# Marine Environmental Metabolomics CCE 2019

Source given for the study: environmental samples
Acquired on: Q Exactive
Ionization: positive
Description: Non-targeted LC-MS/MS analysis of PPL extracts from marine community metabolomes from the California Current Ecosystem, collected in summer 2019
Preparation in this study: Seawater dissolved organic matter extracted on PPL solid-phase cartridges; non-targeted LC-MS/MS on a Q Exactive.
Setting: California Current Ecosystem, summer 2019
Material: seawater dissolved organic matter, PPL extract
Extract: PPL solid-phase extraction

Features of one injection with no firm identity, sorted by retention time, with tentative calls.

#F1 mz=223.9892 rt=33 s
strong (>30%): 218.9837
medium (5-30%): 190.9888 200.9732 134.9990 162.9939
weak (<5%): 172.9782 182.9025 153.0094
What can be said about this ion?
Likely metal adduct ion. (p = 0.58)

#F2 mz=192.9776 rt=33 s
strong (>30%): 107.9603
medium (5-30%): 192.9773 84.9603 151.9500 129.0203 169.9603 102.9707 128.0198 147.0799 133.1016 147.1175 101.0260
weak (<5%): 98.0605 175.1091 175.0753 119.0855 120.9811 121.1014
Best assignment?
Reads as calcium adduct ion (CaC3H4N3O3Na+). (p = 0.76)

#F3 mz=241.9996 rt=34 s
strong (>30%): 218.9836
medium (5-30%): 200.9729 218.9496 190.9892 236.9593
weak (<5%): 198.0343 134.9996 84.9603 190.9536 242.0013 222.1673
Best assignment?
Likely inorganic or metal-containing ion. (p = 0.80)

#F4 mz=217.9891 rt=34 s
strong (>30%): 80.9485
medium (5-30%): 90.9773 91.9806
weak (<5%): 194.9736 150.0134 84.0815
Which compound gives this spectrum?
Likely inorganic or metal-containing ion. (p = 0.80)

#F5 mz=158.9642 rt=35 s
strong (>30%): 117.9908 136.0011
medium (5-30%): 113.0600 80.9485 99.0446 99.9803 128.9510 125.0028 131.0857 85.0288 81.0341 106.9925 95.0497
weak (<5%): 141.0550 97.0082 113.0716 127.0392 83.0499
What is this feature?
Likely inorganic or metal-containing ion. This scan alone may not settle the call. (p = 0.77)

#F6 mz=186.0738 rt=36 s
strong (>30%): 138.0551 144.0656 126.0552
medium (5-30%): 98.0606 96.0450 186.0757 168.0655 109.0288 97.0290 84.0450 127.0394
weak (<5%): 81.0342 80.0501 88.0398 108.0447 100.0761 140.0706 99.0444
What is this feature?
Likely formula C6H13NO4 ([M+Na]+, ion C6H13NNaO4+). Another ion of the same compound would help confirm this. (p = 0.79).
Fragment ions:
  m/z 186.0757 C6H13NNaO4+ (precursor)
  m/z 144.0656 C6H10NO3+ (H3NaO lost)
  m/z 127.0394 C6H7O3+ (H6NNaO lost)
  m/z 126.0552 C6H8NO2+ (H5NaO2 lost)
  m/z 109.0288 C6H5O2+ (H8NNaO2 lost)
  m/z 98.0606 C5H8NO+ (CH5NaO3 lost)
  m/z 97.0290 C5H5O2+ (CH8NNaO2 lost)
  m/z 96.0450 C5H6NO+ (CH7NaO3 lost)
  m/z 84.0450 C4H6NO+ (C2H7NaO3 lost)
  m/z 81.0342 C5H5O+ (CH8NNaO3 lost)

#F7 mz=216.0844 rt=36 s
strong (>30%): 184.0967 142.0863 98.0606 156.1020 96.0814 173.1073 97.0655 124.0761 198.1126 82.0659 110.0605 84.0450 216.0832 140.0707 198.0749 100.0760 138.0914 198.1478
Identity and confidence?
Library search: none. No formula scored well. Mass differences fit H2O to 198.0749. By mass alone: 100.0760 C5H10NO+.

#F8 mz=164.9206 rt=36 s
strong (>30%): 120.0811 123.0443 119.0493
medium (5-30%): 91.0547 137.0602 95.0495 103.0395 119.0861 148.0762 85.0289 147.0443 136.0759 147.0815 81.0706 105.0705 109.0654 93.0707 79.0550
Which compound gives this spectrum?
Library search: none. No formula scored well.

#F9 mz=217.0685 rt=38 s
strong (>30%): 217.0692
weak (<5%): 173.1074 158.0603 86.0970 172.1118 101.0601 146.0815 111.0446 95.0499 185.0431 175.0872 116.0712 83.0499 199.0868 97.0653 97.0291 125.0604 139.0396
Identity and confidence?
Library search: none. No formula scored well. Mass differences fit CH4O to 185.0431. By mass alone: 101.0601 C5H9O2+.

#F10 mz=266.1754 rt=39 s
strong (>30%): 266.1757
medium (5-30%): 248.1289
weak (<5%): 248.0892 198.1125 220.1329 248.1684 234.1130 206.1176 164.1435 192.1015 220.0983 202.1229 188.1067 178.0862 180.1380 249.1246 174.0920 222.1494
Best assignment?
The ion is C15H24NO3+. This scan alone may not settle the call.

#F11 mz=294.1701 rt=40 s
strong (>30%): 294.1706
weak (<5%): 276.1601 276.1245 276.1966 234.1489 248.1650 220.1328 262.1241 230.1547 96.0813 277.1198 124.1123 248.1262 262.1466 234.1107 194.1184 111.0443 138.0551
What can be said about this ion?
The ion is C16H24NO4+. This scan alone may not settle the call. (p = 0.93).
Fragment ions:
  m/z 294.1706 C16H24NO4+ (precursor)
  m/z 276.1601 C16H22NO3+ (H2O lost)
  m/z 248.1650 C15H22NO2+ (CH2O2 lost)
  m/z 234.1489 C14H20NO2+ (C2H4O2 lost)
  m/z 230.1547 C15H20NO+ (CH2O2 + H2O lost)
  m/z 194.1184 C11H16NO2+ (C5H8O2 lost)
  m/z 138.0551 C7H8NO2+ (C9H16O2 lost)
  m/z 124.1123 C8H14N+ (C8H10O4 lost)
  m/z 111.0443 C6H7O2+ (C10H17NO2 lost)
  m/z 96.0813 C6H10N+ (C10H14O4 lost)

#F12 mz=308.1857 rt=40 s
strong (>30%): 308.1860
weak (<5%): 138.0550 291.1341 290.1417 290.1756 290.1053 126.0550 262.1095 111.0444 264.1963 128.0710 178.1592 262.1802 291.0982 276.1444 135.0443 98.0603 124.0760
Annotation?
Ion formula probably C17H26NO4+. This scan alone may not settle the call. (p = 0.80).
Fragment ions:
  m/z 308.1860 C17H26NO4+ (precursor)
  m/z 290.1756 C17H24NO3+ (H2O lost)
  m/z 264.1963 C16H26NO2+ (CO2 lost)
  m/z 262.1802 C16H24NO2+ (CH2O2 lost)
  m/z 178.1592 C12H20N+ (C5H6O4 lost)
  m/z 138.0550 C7H8NO2+ (C10H18O2 lost)
  m/z 135.0443 C8H7O2+ (C9H19NO2 lost)
  m/z 128.0710 C6H10NO2+ (C11H16O2 lost)
  m/z 126.0550 C6H8NO2+ (C11H18O2 lost)
  m/z 124.0760 C7H10NO+ (C10H16O3 lost)
  m/z 111.0444 C6H7O2+ (C11H19NO2 lost)
  m/z 98.0603 C5H8NO+

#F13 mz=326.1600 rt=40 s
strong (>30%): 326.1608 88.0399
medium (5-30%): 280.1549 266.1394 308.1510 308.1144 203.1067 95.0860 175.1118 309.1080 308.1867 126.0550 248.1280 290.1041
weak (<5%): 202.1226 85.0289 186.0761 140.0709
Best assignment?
Ion formula probably C16H24NO6+. This scan alone may not settle the call. (p = 0.89).
Fragment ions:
  m/z 326.1608 C16H24NO6+ (precursor)
  m/z 308.1510 C16H22NO5+ (H2O lost)
  m/z 280.1549 C15H22NO4+ (CH2O2 lost)
  m/z 266.1394 C14H20NO4+ (C2H4O2 lost)
  m/z 203.1067 C13H15O2+ (C3H9NO4 lost)
  m/z 202.1226 C13H16NO+ (C3H8O5 lost)
  m/z 186.0761 C8H12NO4+ (C8H12O2 lost)
  m/z 175.1118 C12H15O+ (C4H9NO5 lost)
  m/z 140.0709 C7H10NO2+ (C9H14O4 lost)
  m/z 126.0550 C6H8NO2+
  m/z 95.0860 C7H11+
  m/z 88.0399 C3H6NO2+
  m/z 85.0289 C4H5O2+

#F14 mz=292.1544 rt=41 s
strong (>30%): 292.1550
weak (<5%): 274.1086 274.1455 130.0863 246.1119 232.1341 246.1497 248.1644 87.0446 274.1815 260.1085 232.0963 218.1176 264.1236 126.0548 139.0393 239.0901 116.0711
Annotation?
The ion is C16H22NO4+. (p = 0.96).
Fragment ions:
  m/z 292.1550 C16H22NO4+ (precursor)
  m/z 274.1455 C16H20NO3+ (H2O lost)
  m/z 264.1236 C14H18NO4+ (C2H4 lost)
  m/z 248.1644 C15H22NO2+ (CO2 lost)
  m/z 246.1497 C15H20NO2+ (CH2O2 lost)
  m/z 232.1341 C14H18NO2+ (C2H4O2 lost)
  m/z 218.1176 C13H16NO2+ (C3H6O2 lost)
  m/z 139.0393 C7H7O3+ (C9H15NO lost)
  m/z 130.0863 C6H12NO2+ (C10H10O2 lost)
  m/z 126.0548 C6H8NO2+ (C10H14O2 lost)
  m/z 116.0711 C5H10NO2+ (C11H12O2 lost)
  m/z 87.0446 C4H7O2+

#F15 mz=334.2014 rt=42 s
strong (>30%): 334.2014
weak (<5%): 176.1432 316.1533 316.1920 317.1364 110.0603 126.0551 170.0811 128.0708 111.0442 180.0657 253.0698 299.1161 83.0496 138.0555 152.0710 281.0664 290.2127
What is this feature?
Ion formula probably C19H28NO4+. This scan alone may not settle the call. (p = 0.83).
Fragment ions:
  m/z 334.2014 C19H28NO4+ (precursor)
  m/z 316.1920 C19H26NO3+ (H2O lost)
  m/z 290.2127 C18H28NO2+ (CO2 lost)
  m/z 180.0657 C9H10NO3+ (C10H18O lost)
  m/z 176.1432 C12H18N+ (C7H10O4 lost)
  m/z 170.0811 C8H12NO3+ (C11H16O lost)
  m/z 152.0710 C8H10NO2+ (C11H18O2 lost)
  m/z 138.0555 C7H8NO2+ (C12H20O2 lost)
  m/z 128.0708 C6H10NO2+
  m/z 126.0551 C6H8NO2+
  m/z 111.0442 C6H7O2+
  m/z 110.0603 C6H8NO+
  m/z 83.0496 C5H7O+
Possible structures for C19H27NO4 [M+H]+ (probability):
  22% Drotebanol, COc1ccc2c(c1OC)C13CCN(C)C(C2)C1(O)CCC(O)C3
  78% none of these
